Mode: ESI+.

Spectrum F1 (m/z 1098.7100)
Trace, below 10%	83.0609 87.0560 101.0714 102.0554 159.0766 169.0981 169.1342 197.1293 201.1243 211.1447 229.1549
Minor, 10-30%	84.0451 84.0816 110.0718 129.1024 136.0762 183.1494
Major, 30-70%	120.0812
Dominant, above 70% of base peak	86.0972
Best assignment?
Small ions: 136.0762 C8H10NO+, 102.0554 C4H8NO2+, 86.0972 C5H12N+, 84.0816 C5H10N+, 84.0451 C4H6NO+. Possible markers: 136.0762 (tyrosine immonium), 86.0972 (leucine or isoleucine immonium), 84.0816 (lysine or pipecolate immonium). Formula: undetermined. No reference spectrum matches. It comes off at 9.6 min.

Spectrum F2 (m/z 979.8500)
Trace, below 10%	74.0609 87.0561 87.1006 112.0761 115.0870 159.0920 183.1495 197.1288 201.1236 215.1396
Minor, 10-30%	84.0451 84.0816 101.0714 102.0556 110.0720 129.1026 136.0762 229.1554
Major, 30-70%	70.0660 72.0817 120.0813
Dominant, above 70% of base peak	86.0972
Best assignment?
Small ions: 86.0972 C5H12N+, 84.0816 C5H10N+, 84.0451 C4H6NO+, 72.0817 C4H10N+, 70.0660 C4H8N+. Possible markers: 86.0972 (leucine or isoleucine immonium), 84.0816 (lysine or pipecolate immonium), 84.0451 (glutamate or glutamine fragment). Formula: undetermined. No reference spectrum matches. It comes off at 9.7 min.

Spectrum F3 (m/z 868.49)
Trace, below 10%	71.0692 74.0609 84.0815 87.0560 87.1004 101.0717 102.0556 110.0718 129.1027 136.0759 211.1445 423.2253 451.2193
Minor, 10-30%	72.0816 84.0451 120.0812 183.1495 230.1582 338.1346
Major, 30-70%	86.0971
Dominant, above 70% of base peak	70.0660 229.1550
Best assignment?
Small ions: 86.0971 C5H12N+, 84.0815 C5H10N+, 84.0451 C4H6NO+, 72.0816 C4H10N+, 70.0660 C4H8N+. Possible markers: 86.0971 (leucine or isoleucine immonium), 70.0660 (proline immonium). Formula: undetermined. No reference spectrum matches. It comes off at 9.7 min.

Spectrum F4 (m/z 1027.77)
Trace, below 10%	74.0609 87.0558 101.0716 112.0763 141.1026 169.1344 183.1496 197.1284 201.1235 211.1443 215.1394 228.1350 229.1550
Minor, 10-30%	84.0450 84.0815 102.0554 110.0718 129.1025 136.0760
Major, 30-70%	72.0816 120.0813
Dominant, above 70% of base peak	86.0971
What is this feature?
Small ions: 136.0760 C8H10NO+, 86.0971 C5H12N+, 84.0815 C5H10N+, 84.0450 C4H6NO+, 72.0816 C4H10N+. Possible markers: 136.0760 (tyrosine immonium), 86.0971 (leucine or isoleucine immonium), 84.0815 (lysine or pipecolate immonium). Formula: undetermined. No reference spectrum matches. It comes off at 9.7 min.

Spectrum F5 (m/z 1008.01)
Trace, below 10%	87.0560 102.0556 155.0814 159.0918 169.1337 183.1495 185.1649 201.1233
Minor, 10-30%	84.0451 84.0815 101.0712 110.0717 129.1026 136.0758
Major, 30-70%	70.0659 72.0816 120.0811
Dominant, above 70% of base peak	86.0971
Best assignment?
Small ions: 110.0717 C5H8N3+, 86.0971 C5H12N+, 84.0815 C5H10N+, 72.0816 C4H10N+, 70.0659 C4H8N+. Possible markers: 110.0717 (histidine immonium), 86.0971 (leucine or isoleucine immonium), 84.0815 (lysine or pipecolate immonium). Formula: undetermined. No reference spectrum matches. It comes off at 9.7 min.

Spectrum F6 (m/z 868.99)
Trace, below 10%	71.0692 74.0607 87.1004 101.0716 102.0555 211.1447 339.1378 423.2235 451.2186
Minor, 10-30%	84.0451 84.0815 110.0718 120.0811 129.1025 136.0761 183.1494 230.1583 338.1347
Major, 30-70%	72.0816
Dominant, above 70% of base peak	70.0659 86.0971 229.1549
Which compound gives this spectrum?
Small ions: 86.0971 C5H12N+, 84.0815 C5H10N+, 84.0451 C4H6NO+, 72.0816 C4H10N+, 70.0659 C4H8N+. Possible markers: 86.0971 (leucine or isoleucine immonium), 84.0451 (glutamate or glutamine fragment), 70.0659 (proline immonium). Formula: undetermined. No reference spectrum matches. It comes off at 9.7 min.

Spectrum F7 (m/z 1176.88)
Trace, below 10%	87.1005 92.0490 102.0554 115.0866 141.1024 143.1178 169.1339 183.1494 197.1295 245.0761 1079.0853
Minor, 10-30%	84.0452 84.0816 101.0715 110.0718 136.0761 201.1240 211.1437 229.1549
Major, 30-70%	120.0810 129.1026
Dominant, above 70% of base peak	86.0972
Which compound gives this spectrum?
Small ions: 136.0761 C8H10NO+, 101.0715 C4H9N2O+, 86.0972 C5H12N+, 84.0816 C5H10N+, 84.0452 C4H6NO+. Possible markers: 136.0761 (tyrosine immonium), 86.0972 (leucine or isoleucine immonium), 84.0816 (lysine or pipecolate immonium). Formula: undetermined. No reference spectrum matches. It comes off at 9.6 min.

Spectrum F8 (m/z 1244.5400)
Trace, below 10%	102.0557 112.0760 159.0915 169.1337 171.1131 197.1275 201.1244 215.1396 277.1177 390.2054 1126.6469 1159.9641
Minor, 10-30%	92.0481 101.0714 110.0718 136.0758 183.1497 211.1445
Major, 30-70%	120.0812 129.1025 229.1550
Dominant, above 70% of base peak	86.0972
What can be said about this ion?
Small ions: 159.0915 C10H11N2+, 110.0718 C5H8N3+, 102.0557 C4H8NO2+, 101.0714 C4H9N2O+, 86.0972 C5H12N+. Possible markers: 110.0718 (histidine immonium), 86.0972 (leucine or isoleucine immonium). Formula: undetermined. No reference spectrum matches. It comes off at 9.6 min.

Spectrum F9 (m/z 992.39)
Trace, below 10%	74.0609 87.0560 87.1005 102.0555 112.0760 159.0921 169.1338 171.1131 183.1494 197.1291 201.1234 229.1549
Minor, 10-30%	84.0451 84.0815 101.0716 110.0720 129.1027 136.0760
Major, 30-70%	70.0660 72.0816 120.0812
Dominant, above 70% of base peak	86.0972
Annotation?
Small ions: 86.0972 C5H12N+, 84.0815 C5H10N+, 84.0451 C4H6NO+, 72.0816 C4H10N+, 70.0660 C4H8N+. Possible markers: 86.0972 (leucine or isoleucine immonium), 84.0815 (lysine or pipecolate immonium), 84.0451 (glutamate or glutamine fragment). Formula: undetermined. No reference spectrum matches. It comes off at 9.7 min.

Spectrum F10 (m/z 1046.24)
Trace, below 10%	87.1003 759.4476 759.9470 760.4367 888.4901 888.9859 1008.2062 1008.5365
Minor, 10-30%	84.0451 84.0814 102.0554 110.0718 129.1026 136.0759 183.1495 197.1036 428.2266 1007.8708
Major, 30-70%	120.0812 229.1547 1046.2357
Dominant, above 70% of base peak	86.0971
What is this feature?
Small ions: 136.0759 C8H10NO+, 102.0554 C4H8NO2+, 86.0971 C5H12N+, 84.0814 C5H10N+, 84.0451 C4H6NO+. Possible markers: 136.0759 (tyrosine immonium), 86.0971 (leucine or isoleucine immonium), 84.0814 (lysine or pipecolate immonium). Formula: undetermined. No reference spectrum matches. It comes off at 9.7 min.

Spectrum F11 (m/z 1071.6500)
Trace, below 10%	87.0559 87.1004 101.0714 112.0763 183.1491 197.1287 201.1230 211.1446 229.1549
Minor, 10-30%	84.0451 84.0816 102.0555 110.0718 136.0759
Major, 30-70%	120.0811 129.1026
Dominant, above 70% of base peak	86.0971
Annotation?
Small ions: 136.0759 C8H10NO+, 102.0555 C4H8NO2+, 86.0971 C5H12N+, 84.0816 C5H10N+, 84.0451 C4H6NO+. Possible markers: 136.0759 (tyrosine immonium), 86.0971 (leucine or isoleucine immonium), 84.0816 (lysine or pipecolate immonium). Formula: undetermined. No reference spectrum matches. It comes off at 9.6 min.

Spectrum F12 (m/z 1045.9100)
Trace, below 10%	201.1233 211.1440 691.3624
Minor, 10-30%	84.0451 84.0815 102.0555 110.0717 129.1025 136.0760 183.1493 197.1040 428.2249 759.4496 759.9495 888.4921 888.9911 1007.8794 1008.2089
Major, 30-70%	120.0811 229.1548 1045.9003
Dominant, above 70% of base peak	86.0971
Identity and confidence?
Small ions: 136.0760 C8H10NO+, 110.0717 C5H8N3+, 86.0971 C5H12N+, 84.0815 C5H10N+, 84.0451 C4H6NO+. Possible markers: 136.0760 (tyrosine immonium), 110.0717 (histidine immonium), 86.0971 (leucine or isoleucine immonium). Formula: undetermined. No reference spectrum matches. It comes off at 9.7 min.

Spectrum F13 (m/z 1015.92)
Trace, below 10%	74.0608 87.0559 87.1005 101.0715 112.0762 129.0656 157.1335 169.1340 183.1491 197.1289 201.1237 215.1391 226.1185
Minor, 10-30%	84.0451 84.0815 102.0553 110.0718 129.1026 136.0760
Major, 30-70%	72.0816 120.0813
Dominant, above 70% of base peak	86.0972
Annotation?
Small ions: 136.0760 C8H10NO+, 86.0972 C5H12N+, 84.0815 C5H10N+, 84.0451 C4H6NO+, 72.0816 C4H10N+. Possible markers: 136.0760 (tyrosine immonium), 86.0972 (leucine or isoleucine immonium), 84.0815 (lysine or pipecolate immonium). Formula: undetermined. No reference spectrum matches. It comes off at 9.7 min.

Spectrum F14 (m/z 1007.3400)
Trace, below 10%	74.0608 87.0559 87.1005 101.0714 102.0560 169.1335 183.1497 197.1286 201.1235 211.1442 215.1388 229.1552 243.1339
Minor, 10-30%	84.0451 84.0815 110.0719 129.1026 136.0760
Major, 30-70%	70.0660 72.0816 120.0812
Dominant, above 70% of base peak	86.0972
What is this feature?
Small ions: 86.0972 C5H12N+, 84.0815 C5H10N+, 84.0451 C4H6NO+, 72.0816 C4H10N+, 70.0660 C4H8N+. Possible markers: 86.0972 (leucine or isoleucine immonium), 84.0815 (lysine or pipecolate immonium), 84.0451 (glutamate or glutamine fragment). Formula: undetermined. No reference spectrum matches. It comes off at 9.7 min.

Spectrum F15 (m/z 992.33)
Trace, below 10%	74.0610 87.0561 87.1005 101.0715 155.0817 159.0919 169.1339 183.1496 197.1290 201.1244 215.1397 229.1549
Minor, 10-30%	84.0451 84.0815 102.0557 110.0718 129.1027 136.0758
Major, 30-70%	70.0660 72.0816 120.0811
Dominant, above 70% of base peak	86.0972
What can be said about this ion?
Small ions: 86.0972 C5H12N+, 84.0815 C5H10N+, 84.0451 C4H6NO+, 72.0816 C4H10N+, 70.0660 C4H8N+. Possible markers: 86.0972 (leucine or isoleucine immonium), 84.0815 (lysine or pipecolate immonium), 84.0451 (glutamate or glutamine fragment). Formula: undetermined. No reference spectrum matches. It comes off at 9.7 min.

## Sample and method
Sample origin: Nostoc punctiforme
Mass spectrometer: Q Exactive
Preparation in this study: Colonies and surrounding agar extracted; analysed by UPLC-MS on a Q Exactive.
Run details: genotype: pks2 knockout; strain: ATCC 29133 (PCC 73102)
Dataset: Nostoc punctiforme ATCC 29133
